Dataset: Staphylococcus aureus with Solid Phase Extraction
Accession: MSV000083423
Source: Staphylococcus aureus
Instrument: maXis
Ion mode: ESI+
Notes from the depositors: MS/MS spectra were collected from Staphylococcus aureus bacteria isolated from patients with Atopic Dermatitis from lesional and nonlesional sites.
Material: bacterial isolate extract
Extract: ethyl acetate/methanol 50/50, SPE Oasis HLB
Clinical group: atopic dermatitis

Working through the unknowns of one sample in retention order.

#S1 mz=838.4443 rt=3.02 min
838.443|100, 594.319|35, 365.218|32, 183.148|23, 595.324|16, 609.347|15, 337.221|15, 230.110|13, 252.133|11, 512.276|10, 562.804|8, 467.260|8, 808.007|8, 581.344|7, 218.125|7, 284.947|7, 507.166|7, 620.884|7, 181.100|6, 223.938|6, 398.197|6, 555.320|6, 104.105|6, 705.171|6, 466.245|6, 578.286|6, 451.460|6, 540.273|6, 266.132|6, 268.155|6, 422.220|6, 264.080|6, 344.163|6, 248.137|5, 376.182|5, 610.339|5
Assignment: C41H60N9O10+; most likely C41H59N9O10 as [M+H]+. No structure assigned. This scan alone may not settle the call.
Fragment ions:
  181.100 C14H13+
  183.148 C10H19N2O+
  218.125 C7H16N5O3+
  838.443 C41H60N9O10+ (precursor)
Chance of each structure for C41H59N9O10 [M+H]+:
  0.35 CCC(C)C(NC(=O)C1CCCN1C(=O)CNC(=O)C1CCCN1C(=O)C(Cc1ccccc1)NC(=O)C1CCCN1)C(=O)N1CCCC1C(=O)NC(CC(N)=O)C(=O)O
  0.03 CC(C)CC(NC(=O)C1CCCN1C(=O)CNC(=O)C1CCCN1C(=O)C(Cc1ccccc1)NC(=O)C1CCCN1)C(=O)N1CCCC1C(=O)NC(CC(N)=O)C(=O)O (in silico)
  0.62 none of these

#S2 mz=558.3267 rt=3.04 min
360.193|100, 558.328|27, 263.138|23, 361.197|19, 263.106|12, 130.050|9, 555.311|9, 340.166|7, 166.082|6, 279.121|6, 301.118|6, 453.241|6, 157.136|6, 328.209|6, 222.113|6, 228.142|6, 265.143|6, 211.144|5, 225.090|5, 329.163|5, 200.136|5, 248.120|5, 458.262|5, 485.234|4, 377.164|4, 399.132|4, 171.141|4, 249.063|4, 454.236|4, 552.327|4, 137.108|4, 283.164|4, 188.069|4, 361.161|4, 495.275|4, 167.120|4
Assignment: Likely CC(C)C(N)C(=O)NC(C(=O)N1CCCC1C(=O)N1CCCC1C(=O)NC(Cc1ccccc1)C(=O)O)C(C)C or a close isomer (C29H43N5O6, [M+H]+). Class: Polypeptides. This scan alone may not settle the call.
Fragment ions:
  130.050 C5H8NO3+
  166.082 C4H12N3O4+
  211.144 C11H19N2O2+
  222.113 C12H16NO3+
  225.090 C15H13O2+
  248.120 C16H14N3+
  263.106 C18H15O2+
  263.138 C14H19N2O3+
  340.166 C19H22N3O3+
  360.193 C19H26N3O4+
  453.241 C26H33N2O5+
  458.262 C25H36N3O5+
  485.234 C25H33N4O6+
  558.328 C29H44N5O6+ (precursor)
Chance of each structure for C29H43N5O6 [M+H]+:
  0.73 CC(C)C(N)C(=O)NC(C(=O)N1CCCC1C(=O)N1CCCC1C(=O)NC(Cc1ccccc1)C(=O)O)C(C)C
  0.27 none of these

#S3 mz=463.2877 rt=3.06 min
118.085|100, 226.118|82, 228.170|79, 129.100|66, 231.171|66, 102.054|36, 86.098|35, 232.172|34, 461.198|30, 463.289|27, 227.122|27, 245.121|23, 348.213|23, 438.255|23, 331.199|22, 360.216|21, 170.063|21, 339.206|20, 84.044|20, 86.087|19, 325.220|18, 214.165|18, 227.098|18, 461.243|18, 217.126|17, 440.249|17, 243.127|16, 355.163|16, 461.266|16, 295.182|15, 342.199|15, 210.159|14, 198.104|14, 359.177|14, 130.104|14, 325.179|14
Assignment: Fragments with one fitting formula: 118.085 C5H12NO2+, 102.054 C4H8NO2+, 86.098 C5H12N+. Commonly read as 86.098 (leucine or isoleucine immonium), though other structures fit. Formula: undetermined. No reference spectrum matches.

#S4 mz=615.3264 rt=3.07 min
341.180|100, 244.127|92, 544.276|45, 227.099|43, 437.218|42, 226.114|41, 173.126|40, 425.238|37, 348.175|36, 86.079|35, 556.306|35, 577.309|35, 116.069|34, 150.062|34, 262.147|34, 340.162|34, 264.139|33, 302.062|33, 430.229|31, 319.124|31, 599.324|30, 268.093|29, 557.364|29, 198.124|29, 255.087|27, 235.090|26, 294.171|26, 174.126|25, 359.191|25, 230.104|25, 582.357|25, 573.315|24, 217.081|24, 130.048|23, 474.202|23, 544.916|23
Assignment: Losses from the precursor: C2H2O to 573.315. Fragments with one fitting formula: 116.069 C5H10NO2+. Formula: undetermined. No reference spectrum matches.

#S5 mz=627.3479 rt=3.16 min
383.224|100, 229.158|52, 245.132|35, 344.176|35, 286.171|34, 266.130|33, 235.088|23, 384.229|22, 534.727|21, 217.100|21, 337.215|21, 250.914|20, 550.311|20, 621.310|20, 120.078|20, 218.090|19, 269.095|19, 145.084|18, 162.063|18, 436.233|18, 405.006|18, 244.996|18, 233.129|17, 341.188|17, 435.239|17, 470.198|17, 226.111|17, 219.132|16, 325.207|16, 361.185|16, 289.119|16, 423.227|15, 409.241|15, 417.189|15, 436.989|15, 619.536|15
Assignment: C32H47N6O7+; most likely C32H46N6O7 as [M+H]+. No structure assigned.
Fragment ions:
  217.100 C17H13+
  226.111 C5H16N5O5+
  229.158 C16H21O+
  233.129 C13H17N2O2+
  235.088 C15H11N2O+
  266.130 C16H16N3O+
  269.095 C20H13O+
  286.171 C8H24N5O6+
  344.176 C22H22N3O+
  470.198 C23H28N5O6+
Chance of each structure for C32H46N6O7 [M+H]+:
  0.38 Isoleucine, L-prolyl-phenylalanyl-prolylglycyl-prolyl-, CCC(C)C(NC(=O)C1CCCN1C(=O)CNC(=O)C1CCCN1C(=O)C(Cc1ccccc1)NC(=O)C1CCCN1)C(=O)O
  0.62 none of these

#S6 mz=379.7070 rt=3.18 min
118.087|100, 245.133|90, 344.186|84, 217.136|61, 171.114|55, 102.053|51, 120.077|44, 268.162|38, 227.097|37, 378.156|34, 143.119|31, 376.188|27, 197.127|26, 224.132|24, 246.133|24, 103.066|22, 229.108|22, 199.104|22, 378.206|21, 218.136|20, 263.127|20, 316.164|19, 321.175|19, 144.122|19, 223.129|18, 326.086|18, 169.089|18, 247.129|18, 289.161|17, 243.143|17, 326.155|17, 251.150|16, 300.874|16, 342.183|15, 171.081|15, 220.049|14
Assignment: Fragments with one fitting formula: 143.119 C7H15N2O+, 118.087 C5H12NO2+, 102.053 C4H8NO2+. Formula: undetermined. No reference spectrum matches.

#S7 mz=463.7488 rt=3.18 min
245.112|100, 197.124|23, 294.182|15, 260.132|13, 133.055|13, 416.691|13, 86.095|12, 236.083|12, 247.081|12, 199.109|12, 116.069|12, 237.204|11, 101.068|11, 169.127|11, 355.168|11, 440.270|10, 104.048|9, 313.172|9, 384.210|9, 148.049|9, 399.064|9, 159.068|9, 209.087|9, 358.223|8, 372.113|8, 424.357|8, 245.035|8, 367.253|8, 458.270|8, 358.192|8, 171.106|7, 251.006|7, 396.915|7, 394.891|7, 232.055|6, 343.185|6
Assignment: Fragments with one fitting formula: 116.069 C5H10NO2+, 86.095 C5H12N+. Formula: undetermined. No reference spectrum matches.

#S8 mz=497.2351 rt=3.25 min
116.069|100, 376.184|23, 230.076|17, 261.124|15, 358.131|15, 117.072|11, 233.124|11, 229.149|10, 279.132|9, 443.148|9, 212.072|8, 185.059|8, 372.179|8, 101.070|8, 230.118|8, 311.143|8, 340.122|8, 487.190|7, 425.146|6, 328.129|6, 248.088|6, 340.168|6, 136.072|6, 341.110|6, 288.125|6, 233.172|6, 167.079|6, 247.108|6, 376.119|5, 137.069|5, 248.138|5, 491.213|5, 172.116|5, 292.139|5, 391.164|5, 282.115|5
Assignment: Fragments with one fitting formula: 116.069 C5H10NO2+, 101.070 C4H9N2O+. Formula: undetermined. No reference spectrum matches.

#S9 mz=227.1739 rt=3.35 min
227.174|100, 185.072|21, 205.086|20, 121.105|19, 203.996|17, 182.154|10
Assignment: Ion formula C12H23N2O2+; adduct and structure open. This scan alone may not settle the call.

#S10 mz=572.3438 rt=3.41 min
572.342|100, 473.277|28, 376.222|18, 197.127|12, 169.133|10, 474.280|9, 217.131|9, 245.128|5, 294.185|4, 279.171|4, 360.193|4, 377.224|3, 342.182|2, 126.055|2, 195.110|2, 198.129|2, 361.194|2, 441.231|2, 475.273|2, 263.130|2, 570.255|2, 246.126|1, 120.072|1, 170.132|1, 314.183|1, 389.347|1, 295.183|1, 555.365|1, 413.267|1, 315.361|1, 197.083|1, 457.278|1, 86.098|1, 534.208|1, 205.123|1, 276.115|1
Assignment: [M+H]+ of C30H45N5O6; a weak lead is CC(C)CC(NC(=O)C(Cc1ccccc1)NC(=O)C1CCCN1C(=O)C1CCCN1C(=O)C(N)C(C)C)C(=O)O or something close to it.
Fragment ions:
  126.055 C6H8NO2+
  169.133 C9H17N2O+
  197.127 C10H17N2O2+
  245.128 C14H17N2O2+
  246.126 C18H16N+
  294.185 C20H24NO+
  342.182 C19H24N3O3+
  360.193 C19H26N3O4+
  441.231 C27H29N4O2+
  473.277 C25H37N4O5+
  572.342 C30H46N5O6+ (precursor)
Chance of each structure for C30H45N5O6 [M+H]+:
  0.53 CC(C)CC(NC(=O)C(Cc1ccccc1)NC(=O)C1CCCN1C(=O)C1CCCN1C(=O)C(N)C(C)C)C(=O)O
  0.05 CCC(C)C(NC(=O)C(Cc1ccccc1)NC(=O)C1CCCN1C(=O)C1CCCN1C(=O)C(N)C(C)C)C(=O)O (in silico)
  0.42 none of these

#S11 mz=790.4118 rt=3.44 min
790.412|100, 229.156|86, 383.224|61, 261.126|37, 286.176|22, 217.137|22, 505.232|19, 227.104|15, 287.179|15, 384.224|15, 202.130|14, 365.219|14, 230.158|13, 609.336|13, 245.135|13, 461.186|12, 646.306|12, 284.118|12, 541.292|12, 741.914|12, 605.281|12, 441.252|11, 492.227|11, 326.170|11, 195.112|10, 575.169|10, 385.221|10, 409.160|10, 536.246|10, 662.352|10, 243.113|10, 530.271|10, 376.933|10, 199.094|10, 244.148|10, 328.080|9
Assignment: C41H56N7O9+; most likely C41H55N7O9 as [M+H]+. No structure assigned.
Fragment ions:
  195.112 C10H15N2O2+
  202.130 C7H16N5O2+
  261.126 C19H17O+
  575.169 C29H27N4O9+
  790.412 C41H56N7O9+ (precursor)
Chance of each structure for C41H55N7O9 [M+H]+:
  0.48 CCC(C)C(NC(=O)C1CCCN1C(=O)CNC(=O)C1CCCN1C(=O)C(Cc1ccccc1)NC(=O)C1CCCN1C(=O)C(N)Cc1ccc(O)cc1)C(=O)O
  0.06 CCC(C)C(NC(=O)C1CCCN1C(=O)C(Cc1ccccc1)NC(=O)C1CCCN1C(=O)CNC(=O)C1CCCN1C(=O)C(N)Cc1ccc(O)cc1)C(=O)O
  0.46 none of these

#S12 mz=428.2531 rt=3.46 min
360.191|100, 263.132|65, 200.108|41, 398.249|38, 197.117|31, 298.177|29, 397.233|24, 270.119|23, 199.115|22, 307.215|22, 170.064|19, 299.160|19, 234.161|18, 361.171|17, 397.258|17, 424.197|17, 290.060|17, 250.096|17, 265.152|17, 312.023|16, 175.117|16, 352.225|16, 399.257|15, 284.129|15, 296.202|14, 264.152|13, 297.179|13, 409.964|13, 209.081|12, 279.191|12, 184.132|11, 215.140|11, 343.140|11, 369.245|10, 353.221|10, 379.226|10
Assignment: Losses from the precursor: C5H8 to 360.191, C2H5NO2 to 353.221. Formula: undetermined. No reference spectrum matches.

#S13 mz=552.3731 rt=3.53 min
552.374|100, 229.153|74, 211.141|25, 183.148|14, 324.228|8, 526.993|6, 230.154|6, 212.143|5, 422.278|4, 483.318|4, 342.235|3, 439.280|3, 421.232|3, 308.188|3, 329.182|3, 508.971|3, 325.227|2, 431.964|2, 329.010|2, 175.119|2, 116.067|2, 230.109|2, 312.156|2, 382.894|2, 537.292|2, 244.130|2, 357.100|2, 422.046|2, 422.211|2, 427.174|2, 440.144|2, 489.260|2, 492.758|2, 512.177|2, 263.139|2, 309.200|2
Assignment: C28H50N5O6+; most likely C28H49N5O6 as [M+H]+. No structure assigned.
Fragment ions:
  183.148 C10H19N2O+
  229.153 C11H21N2O3+
  324.228 C17H30N3O3+
  439.280 C23H39N2O6+
  483.318 C24H43N4O6+
  552.374 C28H50N5O6+ (precursor)
Chance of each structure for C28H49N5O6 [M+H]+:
  0.20 CCC(C)C(N)C(=O)N1CCCC1C(=O)NC(C(=O)N1CCCC1C(=O)NC(C(=O)O)C(C)CC)C(C)CC (in silico)
  0.80 none of these

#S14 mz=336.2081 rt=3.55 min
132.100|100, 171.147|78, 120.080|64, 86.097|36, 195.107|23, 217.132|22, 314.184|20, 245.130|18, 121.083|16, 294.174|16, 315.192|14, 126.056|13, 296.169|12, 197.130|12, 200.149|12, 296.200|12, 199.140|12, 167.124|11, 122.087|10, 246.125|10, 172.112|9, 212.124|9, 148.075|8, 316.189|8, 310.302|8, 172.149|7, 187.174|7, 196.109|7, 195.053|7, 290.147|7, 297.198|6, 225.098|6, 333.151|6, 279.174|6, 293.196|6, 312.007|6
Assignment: Fragments with one fitting formula: 126.056 C6H8NO2+, 86.097 C5H12N+. Commonly read as 86.097 (leucine or isoleucine immonium), though other structures fit. Formula: undetermined. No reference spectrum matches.

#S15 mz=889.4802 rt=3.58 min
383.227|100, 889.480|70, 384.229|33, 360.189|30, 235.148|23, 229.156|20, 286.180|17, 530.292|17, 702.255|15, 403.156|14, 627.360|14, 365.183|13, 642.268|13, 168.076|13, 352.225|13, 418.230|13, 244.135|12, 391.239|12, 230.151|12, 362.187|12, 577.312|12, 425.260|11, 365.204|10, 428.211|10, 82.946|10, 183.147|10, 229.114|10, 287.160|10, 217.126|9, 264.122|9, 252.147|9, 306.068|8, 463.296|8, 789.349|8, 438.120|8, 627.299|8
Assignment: Best ion formula, uncertain: C46H65N8O10+.
Fragment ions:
  168.076 C7H10N3O2+
  235.148 C18H19+
  789.349 C39H49N8O10+
  889.480 C46H65N8O10+ (precursor)

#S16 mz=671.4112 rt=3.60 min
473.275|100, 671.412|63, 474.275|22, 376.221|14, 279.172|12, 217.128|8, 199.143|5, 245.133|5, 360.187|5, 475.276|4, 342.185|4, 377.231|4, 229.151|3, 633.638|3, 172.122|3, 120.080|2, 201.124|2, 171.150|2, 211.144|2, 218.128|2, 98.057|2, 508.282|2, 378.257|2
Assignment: [M+H]+ of C35H54N6O7; a weak lead is CC(C)CC(NC(=O)C(Cc1ccccc1)NC(=O)C1CCCN1C(=O)C1CCCN1C(=O)C(NC(=O)C(N)C(C)C)C(C)C)C(=O)O or something close to it.
Fragment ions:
  199.143 C10H19N2O2+
  217.128 C8H17N4O3+
  671.412 C35H55N6O7+ (precursor)
Chance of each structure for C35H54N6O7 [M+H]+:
  0.56 CC(C)CC(NC(=O)C(Cc1ccccc1)NC(=O)C1CCCN1C(=O)C1CCCN1C(=O)C(NC(=O)C(N)C(C)C)C(C)C)C(=O)O
  0.05 CCC(C)C(NC(=O)C(Cc1ccccc1)NC(=O)C1CCCN1C(=O)C1CCCN1C(=O)C(NC(=O)C(N)C(C)C)C(C)C)C(=O)O (in silico)
  0.39 none of these
